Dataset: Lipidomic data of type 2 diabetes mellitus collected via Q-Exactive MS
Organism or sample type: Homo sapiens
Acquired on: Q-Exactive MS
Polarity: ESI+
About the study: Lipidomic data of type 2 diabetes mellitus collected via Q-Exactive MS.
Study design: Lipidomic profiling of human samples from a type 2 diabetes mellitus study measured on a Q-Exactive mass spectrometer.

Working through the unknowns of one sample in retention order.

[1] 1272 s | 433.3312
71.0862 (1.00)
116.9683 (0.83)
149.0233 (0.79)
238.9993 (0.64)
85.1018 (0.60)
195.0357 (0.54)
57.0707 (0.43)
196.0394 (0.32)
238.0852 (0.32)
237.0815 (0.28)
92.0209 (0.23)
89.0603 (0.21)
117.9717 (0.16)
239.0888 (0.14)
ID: Tentatively 1-O-decyl 2-O-(7-methyloctyl) benzene-1,2-dicarboxylate, CCCCCCCCCCOC(=O)c1ccccc1C(=O)OCCCCCCC(C)C or a related isomer (C27H44O4, [M+H]+). Some main peaks are unassigned, so the spectrum may be mixed.

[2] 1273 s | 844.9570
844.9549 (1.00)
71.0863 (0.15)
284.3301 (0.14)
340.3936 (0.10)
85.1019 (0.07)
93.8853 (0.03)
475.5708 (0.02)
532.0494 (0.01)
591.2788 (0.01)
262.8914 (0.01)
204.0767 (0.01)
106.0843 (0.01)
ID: By mass alone: 85.1019 C6H13+, 71.0863 C5H11+.

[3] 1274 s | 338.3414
338.3411 (1.00) <C22H44NO+ precursor>
69.0705 (0.38) <C5H9+>
83.0860 (0.36) <C6H11+>
97.1016 (0.28) <C7H13+>
95.0859 (0.20) <C7H11+>
71.0862 (0.18) <C5H11+>
321.3145 (0.18)
81.0705 (0.18) <C6H9+>
57.0706 (0.18) <C4H9+>
303.3040 (0.14)
111.1171 (0.13) <C8H15+>
109.1015 (0.13) <C8H13+>
135.1169 (0.12) <C10H15+>
114.0916 (0.11) <C6H12NO+>
ID: Ion C22H44NO+, likely [M+H]+ of C22H43NO; structure open. Class: Fatty Acyls. Estimated probability 0.94.

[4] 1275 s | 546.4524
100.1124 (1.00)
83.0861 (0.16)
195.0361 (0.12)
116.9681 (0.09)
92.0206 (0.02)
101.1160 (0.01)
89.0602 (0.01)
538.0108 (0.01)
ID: Ranked ion formulas (unconfirmed): C34H60NO4+, score 0.55. If C34H60NO4+: peaks explained: 100.1124 C6H14N+, 83.0861 C6H11+.

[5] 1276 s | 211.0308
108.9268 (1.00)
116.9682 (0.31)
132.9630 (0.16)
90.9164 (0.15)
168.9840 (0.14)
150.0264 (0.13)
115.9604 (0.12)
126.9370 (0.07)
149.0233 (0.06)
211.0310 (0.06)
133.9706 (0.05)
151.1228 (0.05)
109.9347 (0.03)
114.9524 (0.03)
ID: Likely inorganic or metal-containing ion. Estimated probability 0.80.

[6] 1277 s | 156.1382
58.0659 (1.00) <C3H8N+ loss of C6H10O>
156.1380 (0.59) <C9H18NO+ precursor>
98.0968 (0.28) <C6H12N+ loss of C3H6O>
96.0812 (0.15) <C6H10N+ loss of C3H8O>
97.0765 (0.12)
114.9526 (0.09)
70.0658 (0.06) <C4H8N+ loss of C5H10O>
73.0764 (0.05)
74.0606 (0.04) <C3H8NO+ loss of C6H10>
128.9678 (0.04)
81.0704 (0.04) <C6H9+ loss of C3H9NO>
83.0859 (0.03)
111.0918 (0.03)
137.1075 (0.03)
ID: Tentatively Triacetonamine, CC1(C)CC(=O)CC(C)(C)N1 (C9H17NO, [M+H]+). Estimated probability 0.65.
Possible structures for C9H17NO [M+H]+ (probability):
Triacetonamine, CC1(C)CC(=O)CC(C)(C)N1 (0.65)
other (0.35)

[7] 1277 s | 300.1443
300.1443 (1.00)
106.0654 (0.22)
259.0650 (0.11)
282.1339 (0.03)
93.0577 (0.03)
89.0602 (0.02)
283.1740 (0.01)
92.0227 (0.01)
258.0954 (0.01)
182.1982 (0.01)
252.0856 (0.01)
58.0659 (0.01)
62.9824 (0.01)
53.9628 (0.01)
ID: Precursor loses H2O to 282.1339. By mass alone: 106.0654 C7H8N+, 89.0602 C4H9O2+.

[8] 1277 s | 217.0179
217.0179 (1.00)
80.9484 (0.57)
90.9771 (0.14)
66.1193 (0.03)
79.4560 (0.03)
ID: Likely inorganic or metal-containing ion. Estimated probability 0.80.
